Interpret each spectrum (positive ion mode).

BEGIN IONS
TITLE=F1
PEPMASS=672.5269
89.060 13 C4H9O2+
133.085 32 C6H13O3+
177.112 24 C8H17O4+
221.138 9 C10H21O5+
265.164 7
295.193 11
296.198 9
309.191 6
415.246 9
459.281 167 C20H43O11+
489.361 12
551.433 6
552.439 27 C33H60O6+•
612.463 12
613.350 18
655.492 31
670.381 6
672.526 999 precursor
END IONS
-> Likely formula C34H70O11 ([M+NH4]+, ion C34H74NO11+). Elutes at 2.3 min.
Possible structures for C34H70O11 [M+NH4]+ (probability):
  CCCCCCCCCCCCCCOCCOCCOCCOCCOCCOCCOCCOCCOCCOCCO: 35%
  CCCCCCCCCCCCC(C)OCCOCCOCCOCCOCCOCCOCCOCCOCCOCCO (in silico): 5%
  not listed: 60%

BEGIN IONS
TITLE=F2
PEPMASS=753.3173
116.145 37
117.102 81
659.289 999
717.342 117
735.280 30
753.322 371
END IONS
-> Precursor loses HCl to 717.342. By mass alone: 117.102 C5H13N2O+. Formula: undetermined. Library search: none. Elutes at 2.6 min.

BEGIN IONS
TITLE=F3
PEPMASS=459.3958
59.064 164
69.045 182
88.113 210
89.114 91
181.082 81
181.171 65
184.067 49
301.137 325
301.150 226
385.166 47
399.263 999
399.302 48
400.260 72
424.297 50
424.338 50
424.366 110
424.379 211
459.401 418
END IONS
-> By mass alone: 88.113 C5H14N+, 69.045 C3H5N2+. Formula: undetermined. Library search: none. Elutes at 3.5 min.

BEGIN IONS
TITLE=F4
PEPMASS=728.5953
133.085 16
149.023 15 C8H5O3+
177.113 12
184.073 10
256.265 11 C16H34NO+
279.161 14
338.341 197 C22H44NO+
341.341 11 C22H45O2+
391.284 74 C24H39O4+
450.363 16
587.466 48
693.505 10
693.551 8 C38H77O10+
697.705 7
710.447 7
710.484 8
711.562 112 C38H79O11+
728.588 999 precursor
END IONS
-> Best ion formula, uncertain: C38H82NO11+. Elutes at 4.2 min.

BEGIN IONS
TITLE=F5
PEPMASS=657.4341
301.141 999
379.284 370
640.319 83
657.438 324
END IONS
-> Ranked ion formulas (unconfirmed): C37H62NaO8+, score 0.09. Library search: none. Elutes at 3.0 min.

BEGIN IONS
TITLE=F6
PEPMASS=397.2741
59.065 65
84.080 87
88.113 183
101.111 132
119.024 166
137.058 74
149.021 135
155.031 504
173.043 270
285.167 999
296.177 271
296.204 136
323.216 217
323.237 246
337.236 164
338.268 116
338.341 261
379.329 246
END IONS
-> By mass alone: 88.113 C5H14N+, 84.080 C5H10N+. Formula: undetermined. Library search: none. Elutes at 3.7 min.

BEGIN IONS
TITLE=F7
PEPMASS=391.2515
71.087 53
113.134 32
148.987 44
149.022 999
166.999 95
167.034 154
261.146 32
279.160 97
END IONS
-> Best ion formula, uncertain: C20H39O5S+. This spectrum alone may not be enough to confirm it. Elutes at 2.2 min.

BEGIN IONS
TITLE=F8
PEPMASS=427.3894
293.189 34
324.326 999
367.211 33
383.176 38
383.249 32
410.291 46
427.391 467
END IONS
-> Ranked ion formulas (unconfirmed): C25H51N2O3+, score 0.32. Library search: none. Elutes at 2.3 min.

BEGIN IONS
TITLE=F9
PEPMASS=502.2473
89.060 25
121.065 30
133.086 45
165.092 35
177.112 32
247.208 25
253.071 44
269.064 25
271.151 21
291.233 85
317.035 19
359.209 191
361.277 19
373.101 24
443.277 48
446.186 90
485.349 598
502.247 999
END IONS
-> Precursor loses C4H8 to 446.186. By mass alone: 133.086 C6H13O3+, 121.065 C8H9O+. Formula: undetermined. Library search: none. Elutes at 1.5 min.

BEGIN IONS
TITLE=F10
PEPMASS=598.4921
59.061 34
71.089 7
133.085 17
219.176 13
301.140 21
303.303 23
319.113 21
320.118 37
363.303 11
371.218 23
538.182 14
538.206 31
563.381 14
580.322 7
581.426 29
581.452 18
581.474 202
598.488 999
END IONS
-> Best ion formula, uncertain: C31H68NO9+. A better scan would help confirm this. Elutes at 3.0 min.

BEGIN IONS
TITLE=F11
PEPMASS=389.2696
69.072 46
129.061 16
149.023 497 C8H5O3+
167.035 111
279.151 36
279.164 86
329.230 22
348.254 192
372.228 23
372.245 20
372.307 35
372.327 31
389.270 999 precursor
END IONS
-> Best ion formula, uncertain: C24H37O4+. A better scan would help confirm this. Elutes at 2.3 min.
Possible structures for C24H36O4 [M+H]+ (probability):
  2-hexadec-15-enoxycarbonylbenzoic acid, C=CCCCCCCCCCCCCCCOC(=O)c1ccccc1C(=O)O: 5%
  C=C(C)CCOC(=O)c1ccccc1C(=O)OCCCCCCCCCCC: 4%
  2-[(E)-hexadec-8-enoxy]carbonylbenzoic acid, CCCCCCCC=CCCCCCCCOC(=O)c1ccccc1C(=O)O: 3%
  2-[(E)-hexadec-9-enoxy]carbonylbenzoic acid, CCCCCCC=CCCCCCCCCOC(=O)c1ccccc1C(=O)O: 3%
  2-[(E)-hexadec-7-enoxy]carbonylbenzoic acid, CCCCCCCCC=CCCCCCCOC(=O)c1ccccc1C(=O)O: 3%
  not listed: 82%

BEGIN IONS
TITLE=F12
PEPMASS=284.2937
57.074 50
60.082 141
88.114 208
95.084 65
139.091 84
170.101 81
170.193 87
184.204 60
199.178 50
199.964 177
201.163 50
225.120 80
239.142 123
266.183 87
266.283 999 C18H36N+
267.141 72
267.186 80
267.235 87
END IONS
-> Likely formula C18H37NO ([M+H]+, ion C18H38NO+). A better scan would help confirm this. Elutes at 1.5 min.

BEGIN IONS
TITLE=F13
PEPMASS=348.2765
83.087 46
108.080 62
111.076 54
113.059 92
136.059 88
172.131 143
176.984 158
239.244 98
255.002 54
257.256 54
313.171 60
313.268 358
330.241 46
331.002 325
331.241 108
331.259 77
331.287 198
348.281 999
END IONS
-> By mass alone: 108.080 C7H10N+. Formula: undetermined. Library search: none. Elutes at 1.5 min.

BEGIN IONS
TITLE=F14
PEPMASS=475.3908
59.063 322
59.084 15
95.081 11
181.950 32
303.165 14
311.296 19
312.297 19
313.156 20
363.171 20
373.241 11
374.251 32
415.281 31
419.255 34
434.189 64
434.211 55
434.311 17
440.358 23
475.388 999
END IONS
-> Ion formula C29H51N2O3+; adduct and structure open. Another ion of the same compound would help confirm this. Elutes at 3.2 min.

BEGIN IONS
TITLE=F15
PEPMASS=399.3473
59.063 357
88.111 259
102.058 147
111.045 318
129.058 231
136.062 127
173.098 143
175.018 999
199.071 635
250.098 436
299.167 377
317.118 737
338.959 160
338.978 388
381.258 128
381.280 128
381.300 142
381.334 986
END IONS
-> Formula: undetermined. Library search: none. Elutes at 3.8 min.

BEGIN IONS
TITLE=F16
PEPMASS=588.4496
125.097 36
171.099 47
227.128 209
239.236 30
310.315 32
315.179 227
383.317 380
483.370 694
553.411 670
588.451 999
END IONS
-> Precursor loses H2O + NH3 to 553.411. By mass alone: 125.097 C8H13O+. Formula: undetermined. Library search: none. Elutes at 3.8 min.

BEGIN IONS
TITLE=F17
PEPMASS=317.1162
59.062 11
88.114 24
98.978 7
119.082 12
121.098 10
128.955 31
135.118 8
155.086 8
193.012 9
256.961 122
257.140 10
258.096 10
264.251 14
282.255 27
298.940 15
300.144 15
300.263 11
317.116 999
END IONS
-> By mass alone: 155.086 C12H11+, 119.082 C4H11N2O2+. Formula: undetermined. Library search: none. Elutes at 4.4 min.

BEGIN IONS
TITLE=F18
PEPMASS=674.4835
171.100 44
184.072 36
213.112 127 C11H17O4+
227.127 188 C12H19O4+
383.206 555
401.218 463 C20H33O8+
469.354 296 C27H49O6+
483.370 362 C28H51O6+
639.451 999
657.459 319 C36H65O10+
657.506 57
END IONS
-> Ion formula C36H68NO10+; adduct and structure open. Elutes at 2.4 min.

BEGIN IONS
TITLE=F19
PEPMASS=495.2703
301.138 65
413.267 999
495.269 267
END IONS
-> Ranked ion formulas (unconfirmed): C25H39N2O8+, score 0.20. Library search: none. Elutes at 3.9 min.

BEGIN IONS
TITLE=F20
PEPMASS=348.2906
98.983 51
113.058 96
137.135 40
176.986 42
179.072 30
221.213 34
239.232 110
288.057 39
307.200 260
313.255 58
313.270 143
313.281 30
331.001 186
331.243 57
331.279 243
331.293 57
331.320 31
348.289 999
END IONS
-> Formula: undetermined. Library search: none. Elutes at 2.1 min.

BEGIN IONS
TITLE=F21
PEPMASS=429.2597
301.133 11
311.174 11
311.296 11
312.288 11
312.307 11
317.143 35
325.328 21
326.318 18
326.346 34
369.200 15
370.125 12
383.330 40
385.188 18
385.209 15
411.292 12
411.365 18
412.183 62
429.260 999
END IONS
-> Formula: undetermined. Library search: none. Elutes at 2.3 min.

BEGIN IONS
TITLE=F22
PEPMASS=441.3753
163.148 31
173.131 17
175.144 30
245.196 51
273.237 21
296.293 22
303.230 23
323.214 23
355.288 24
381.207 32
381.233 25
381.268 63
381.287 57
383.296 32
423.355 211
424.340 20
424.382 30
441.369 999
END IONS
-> By mass alone: 163.148 C12H19+. Formula: undetermined. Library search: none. Elutes at 3.7 min.

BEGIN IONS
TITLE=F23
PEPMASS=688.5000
171.101 48 C9H15O3+
227.126 205
397.222 396
415.232 397 C21H35O8+
483.367 471 C28H51O6+
653.462 786 C37H65O9+
671.467 288
688.500 999 precursor
END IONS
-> Best ion formula, uncertain: C37H70NO10+. Elutes at 2.6 min.

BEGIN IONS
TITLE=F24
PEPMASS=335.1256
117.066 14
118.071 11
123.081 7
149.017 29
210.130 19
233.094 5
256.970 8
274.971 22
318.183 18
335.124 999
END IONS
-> Ion formula C19H20NaO4+; adduct and structure open. Another ion of the same compound would help confirm this. Elutes at 1.5 min.

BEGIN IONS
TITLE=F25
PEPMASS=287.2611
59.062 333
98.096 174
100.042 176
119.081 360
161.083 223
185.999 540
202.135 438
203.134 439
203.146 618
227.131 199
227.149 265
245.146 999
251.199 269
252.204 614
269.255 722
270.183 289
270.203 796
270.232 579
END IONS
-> Formula: undetermined. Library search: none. Elutes at 1.8 min.

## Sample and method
Organism or sample type: Homo sapiens
Sample metadata: material: HuH-7_Lok liver cell line cells; dose: 200 µM oleate for 24 h; treatment: BSA-oleate; medium: delipidated serum DMEM; strain: HuH-7_Lok; genotype: non-targeting shRNA control
Data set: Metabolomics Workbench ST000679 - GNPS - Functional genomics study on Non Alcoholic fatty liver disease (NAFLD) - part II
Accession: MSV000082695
